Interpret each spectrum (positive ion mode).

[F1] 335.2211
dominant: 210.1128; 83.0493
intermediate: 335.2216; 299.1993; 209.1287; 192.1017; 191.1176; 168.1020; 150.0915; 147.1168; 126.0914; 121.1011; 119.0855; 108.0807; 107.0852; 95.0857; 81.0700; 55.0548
Precursor loses 2 H2O to 299.1993. Likely formula C20H30O4 ([M+H]+, ion C20H31O4+). tR 3.1 min.

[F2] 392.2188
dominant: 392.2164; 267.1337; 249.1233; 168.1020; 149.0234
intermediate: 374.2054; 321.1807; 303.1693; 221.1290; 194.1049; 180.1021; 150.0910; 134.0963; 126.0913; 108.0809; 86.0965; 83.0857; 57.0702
Ion formula probably C20H30N3O5+. tR 3.2 min.

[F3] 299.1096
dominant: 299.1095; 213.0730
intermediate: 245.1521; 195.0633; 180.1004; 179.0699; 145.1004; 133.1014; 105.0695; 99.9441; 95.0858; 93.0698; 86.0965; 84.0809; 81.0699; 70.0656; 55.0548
By mass alone: 145.1004 C11H13+, 105.0695 C8H9+, 95.0858 C7H11+, 86.0965 C5H12N+, 84.0809 C5H10N+, 81.0699 C6H9+, 70.0656 C4H8N+, 55.0548 C4H7+. Commonly read as 86.0965 (leucine or isoleucine immonium), 84.0809 (lysine or pipecolate immonium), 70.0656 (proline immonium), though other structures fit. tR 3.1 min.

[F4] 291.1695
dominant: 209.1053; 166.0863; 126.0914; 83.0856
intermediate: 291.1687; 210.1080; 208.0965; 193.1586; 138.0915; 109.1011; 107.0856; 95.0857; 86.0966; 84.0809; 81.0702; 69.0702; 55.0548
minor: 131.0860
Ion formula probably C16H23N2O3+. A better scan would help confirm this. tR 3.1 min.

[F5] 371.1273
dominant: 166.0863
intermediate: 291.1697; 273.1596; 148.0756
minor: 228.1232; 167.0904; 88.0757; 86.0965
Precursor loses SO3 to 291.1697. Ion formula probably C16H23N2O6S+. This ion alone may not settle the call. tR 3.0 min.

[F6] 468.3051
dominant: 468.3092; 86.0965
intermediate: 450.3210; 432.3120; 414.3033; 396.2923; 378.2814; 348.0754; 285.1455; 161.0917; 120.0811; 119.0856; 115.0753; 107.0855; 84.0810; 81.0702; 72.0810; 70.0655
By mass alone: 161.0917 C6H13N2O3+, 120.0811 C8H10N+, 119.0856 C9H11+, 86.0965 C5H12N+, 84.0810 C5H10N+, 81.0702 C6H9+, 72.0810 C4H10N+, 70.0655 C4H8N+. Commonly read as 120.0811 (phenylalanine immonium), 86.0965 (leucine or isoleucine immonium), 84.0810 (lysine or pipecolate immonium), though other structures fit. tR 3.1 min.

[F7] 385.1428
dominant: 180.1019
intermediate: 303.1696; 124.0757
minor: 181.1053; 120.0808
By mass alone: 124.0757 C7H10NO+. Candidate ion formulas, none certain: C17H25N2O6S+ (94% of fragment height). Top candidate: [M+H]+ of C17H24N2O6S. tR 3.2 min.

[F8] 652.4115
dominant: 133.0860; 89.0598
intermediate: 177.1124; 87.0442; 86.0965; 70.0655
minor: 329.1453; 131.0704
Likely HO-PEG14-OH, OCCOCCOCCOCCOCCOCCOCCOCCOCCOCCOCCOCCOCCOCCO (C28H58O15, [M+NH4]+). Class: Organooxygen compounds. tR 3.1 min.
Chance of each structure for C28H58O15 [M+NH4]+: HO-PEG14-OH, OCCOCCOCCOCCOCCOCCOCCOCCOCCOCCOCCOCCOCCOCCO 85%; not listed 15%

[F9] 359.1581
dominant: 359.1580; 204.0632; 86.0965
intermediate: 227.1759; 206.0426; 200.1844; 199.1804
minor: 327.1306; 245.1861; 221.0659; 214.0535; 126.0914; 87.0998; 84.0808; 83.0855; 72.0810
Likely formula C17H24N2O5 ([M+Na]+, ion C17H24N2NaO5+). tR 3.2 min.

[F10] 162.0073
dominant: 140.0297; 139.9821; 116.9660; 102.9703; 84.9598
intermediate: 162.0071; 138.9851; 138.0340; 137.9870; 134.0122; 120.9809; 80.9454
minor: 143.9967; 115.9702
Likely inorganic or metal-containing ion. tR 3.0 min.

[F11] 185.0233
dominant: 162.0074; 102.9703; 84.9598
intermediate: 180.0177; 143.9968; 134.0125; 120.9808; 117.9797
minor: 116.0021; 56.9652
Likely calcium adduct ion: CaC5H9N2O3+. tR 3.1 min.

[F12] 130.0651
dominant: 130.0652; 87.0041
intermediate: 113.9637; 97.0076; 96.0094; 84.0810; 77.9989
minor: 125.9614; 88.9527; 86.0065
Ion formula C9H8N+; adduct and structure open. Possibly formed in the source. Some main peaks are unassigned, so the spectrum may be mixed. tR 3.1 min.

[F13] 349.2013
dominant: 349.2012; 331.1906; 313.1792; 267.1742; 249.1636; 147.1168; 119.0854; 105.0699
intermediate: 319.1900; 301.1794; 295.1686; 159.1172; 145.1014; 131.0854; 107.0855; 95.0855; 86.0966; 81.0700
Precursor loses H2O to 331.1906, CH2O to 319.1900. By mass alone: 147.1168 C11H15+, 145.1014 C11H13+, 131.0854 C10H11+, 119.0854 C9H11+, 107.0855 C8H11+, 105.0699 C8H9+, 95.0855 C7H11+, 86.0966 C5H12N+. Commonly read as 86.0966 (leucine or isoleucine immonium), though other structures fit. Candidate ion formulas, none certain: C21H25N4O+ (85% of fragment height). tR 3.0 min.

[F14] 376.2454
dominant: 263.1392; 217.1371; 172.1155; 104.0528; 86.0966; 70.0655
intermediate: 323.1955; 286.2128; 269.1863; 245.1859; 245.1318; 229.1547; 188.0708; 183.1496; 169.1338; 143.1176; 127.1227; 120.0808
By mass alone: 169.1338 C9H17N2O+, 127.1227 C7H15N2+, 120.0808 C8H10N+, 86.0966 C5H12N+, 70.0655 C4H8N+. Commonly read as 86.0966 (leucine or isoleucine immonium), 70.0655 (proline immonium), though other structures fit. tR 3.1 min.

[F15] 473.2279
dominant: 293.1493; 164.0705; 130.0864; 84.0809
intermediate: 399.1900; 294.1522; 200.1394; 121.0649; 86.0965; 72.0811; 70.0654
By mass alone: 130.0864 C6H12NO2+, 121.0649 C8H9O+, 86.0965 C5H12N+, 84.0809 C5H10N+, 72.0811 C4H10N+, 70.0654 C4H8N+. Commonly read as 86.0965 (leucine or isoleucine immonium), 84.0809 (lysine or pipecolate immonium), though other structures fit. tR 3.2 min.

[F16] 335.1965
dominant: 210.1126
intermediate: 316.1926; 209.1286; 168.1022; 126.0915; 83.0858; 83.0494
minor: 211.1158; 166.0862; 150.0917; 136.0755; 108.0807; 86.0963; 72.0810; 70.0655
Ion formula probably C18H27N2O4+. This ion alone may not settle the call. tR 3.1 min.

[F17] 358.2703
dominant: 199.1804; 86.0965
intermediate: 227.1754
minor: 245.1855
Likely formula C18H35N3O4 ([M+H]+, ion C18H36N3O4+). tR 3.0 min.
Chance of each structure for C18H35N3O4 [M+H]+: Leu-leu-leu, CC(C)CC(N)C(=O)NC(CC(C)C)C(=O)NC(CC(C)C)C(=O)O 15%; Ile-Ile-Ile, CCC(C)C(N)C(=O)NC(C(=O)NC(C(=O)O)C(C)CC)C(C)CC 4%; not listed 81%

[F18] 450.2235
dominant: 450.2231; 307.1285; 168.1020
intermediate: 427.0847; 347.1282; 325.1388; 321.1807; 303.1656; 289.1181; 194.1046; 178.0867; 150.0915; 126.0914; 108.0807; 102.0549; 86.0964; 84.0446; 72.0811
Precursor loses C5H7NO3 to 321.1807. By mass alone: 150.0915 C9H12NO+, 126.0914 C7H12NO+, 108.0807 C7H10N+, 102.0549 C4H8NO2+, 86.0964 C5H12N+, 84.0446 C4H6NO+, 72.0811 C4H10N+. Candidate ion formulas, none certain: C22H32N3O7+ (87% of fragment height). Top candidate: [M+H]+ of C22H31N3O7. tR 3.1 min.

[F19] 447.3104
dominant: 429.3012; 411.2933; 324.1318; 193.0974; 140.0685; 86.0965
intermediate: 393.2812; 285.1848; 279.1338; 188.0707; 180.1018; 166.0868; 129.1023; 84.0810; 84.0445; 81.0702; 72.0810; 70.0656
Precursor loses H2O to 429.3012. By mass alone: 166.0868 C9H12NO2+, 129.1023 C6H13N2O+, 86.0965 C5H12N+, 84.0810 C5H10N+, 84.0445 C4H6NO+, 81.0702 C6H9+, 72.0810 C4H10N+, 70.0656 C4H8N+. Commonly read as 86.0965 (leucine or isoleucine immonium), 84.0810 (lysine or pipecolate immonium), 84.0445 (glutamate or glutamine fragment), though other structures fit. tR 3.1 min.

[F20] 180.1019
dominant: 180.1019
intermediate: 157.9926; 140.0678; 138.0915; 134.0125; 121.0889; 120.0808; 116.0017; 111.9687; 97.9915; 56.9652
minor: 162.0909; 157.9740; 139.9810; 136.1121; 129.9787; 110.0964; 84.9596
Precursor loses H2O to 162.0909, C2H2O to 138.0915, C2H4O2 to 120.0808. Ion formula C10H14NO2+; adduct and structure open. Possibly formed in the source. tR 3.1 min.

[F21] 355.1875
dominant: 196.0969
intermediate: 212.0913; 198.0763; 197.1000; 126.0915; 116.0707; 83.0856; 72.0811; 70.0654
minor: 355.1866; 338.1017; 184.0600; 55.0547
Ion formula probably C20H28NaO4+. This spectrum alone may not be enough to confirm it. Some main peaks are unassigned, so the spectrum may be mixed. tR 3.1 min.

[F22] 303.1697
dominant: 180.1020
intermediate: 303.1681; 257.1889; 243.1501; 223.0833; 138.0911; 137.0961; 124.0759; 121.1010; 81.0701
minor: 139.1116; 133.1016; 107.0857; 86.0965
Ion formula probably C17H23N2O3+. tR 3.1 min.

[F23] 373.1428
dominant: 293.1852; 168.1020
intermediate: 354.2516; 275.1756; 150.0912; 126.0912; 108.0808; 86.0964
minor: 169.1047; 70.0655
Precursor loses SO3 to 293.1852. By mass alone: 126.0912 C7H12NO+, 108.0808 C7H10N+, 86.0964 C5H12N+. Candidate ion formulas, none certain: C16H25N2O6S+ (88% of fragment height). tR 3.1 min.

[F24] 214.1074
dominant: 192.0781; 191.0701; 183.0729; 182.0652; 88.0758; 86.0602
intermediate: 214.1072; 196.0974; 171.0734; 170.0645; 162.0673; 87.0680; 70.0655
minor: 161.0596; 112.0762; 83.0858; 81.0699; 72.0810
Precursor loses H2O to 196.0974. Ion formula C10H16NO4+; adduct and structure open. A better scan would help confirm this. Some main peaks are unassigned, so the spectrum may be mixed. tR 3.1 min.

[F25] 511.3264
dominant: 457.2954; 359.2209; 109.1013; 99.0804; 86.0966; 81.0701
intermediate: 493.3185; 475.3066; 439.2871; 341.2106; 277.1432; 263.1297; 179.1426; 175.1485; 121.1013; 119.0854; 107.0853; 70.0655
Precursor loses 2 H2O to 475.3066, 3 H2O to 457.2954. By mass alone: 121.1013 C9H13+, 119.0854 C9H11+, 109.1013 C8H13+, 107.0853 C8H11+, 99.0804 C6H11O+, 86.0966 C5H12N+, 81.0701 C6H9+, 70.0655 C4H8N+. Commonly read as 86.0966 (leucine or isoleucine immonium), 70.0655 (proline immonium), though other structures fit. Candidate ion formulas, none certain: C29H43N4O4+ (100% of fragment height). tR 3.0 min.

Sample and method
Species: Rattus norvegicus
Acquired on: maXis
Sample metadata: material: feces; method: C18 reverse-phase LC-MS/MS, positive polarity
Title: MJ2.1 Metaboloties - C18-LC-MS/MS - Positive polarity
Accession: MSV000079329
